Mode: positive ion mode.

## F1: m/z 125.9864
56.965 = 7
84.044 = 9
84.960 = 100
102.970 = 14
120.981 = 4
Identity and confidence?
Reads as calcium adduct ion (CaC3H4NO2+). (p = 0.65). Retention 4.6 min.

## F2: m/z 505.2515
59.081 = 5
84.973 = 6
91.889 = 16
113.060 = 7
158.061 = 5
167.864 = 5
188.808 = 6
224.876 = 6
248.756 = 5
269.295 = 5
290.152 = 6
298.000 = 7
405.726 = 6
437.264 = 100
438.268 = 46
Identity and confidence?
Small ions: 113.060 C6H9O2+. Tentative formulas, best first: C30H37N2O3S+ (44% of fragment height). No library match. Retention 4.6 min.

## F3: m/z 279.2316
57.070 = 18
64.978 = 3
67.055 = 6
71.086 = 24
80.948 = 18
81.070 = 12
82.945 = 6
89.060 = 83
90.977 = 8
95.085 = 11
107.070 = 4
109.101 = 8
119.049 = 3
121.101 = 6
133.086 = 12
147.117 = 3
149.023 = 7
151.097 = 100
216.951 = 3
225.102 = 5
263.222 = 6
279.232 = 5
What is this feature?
Ion formula probably C18H31O2+. (p = 0.60). Retention 4.6 min.
Assigned peaks: 279.232 precursor | 121.101 C9H13+ | 109.101 C8H13+ | 95.085 C7H11+ | 81.070 C6H9+ | 71.086 C5H11+ | 67.055 C5H7+ | 57.070 C4H9+

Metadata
Organism: Homo sapiens
Instrument: Q Exactive
Material: stool
Method: positive mode, Q Exactive
Clinical group: schizophrenia
Title: Schizophrenia and aging study
Keywords: Metabolomics, Stool, LC/MS
MassIVE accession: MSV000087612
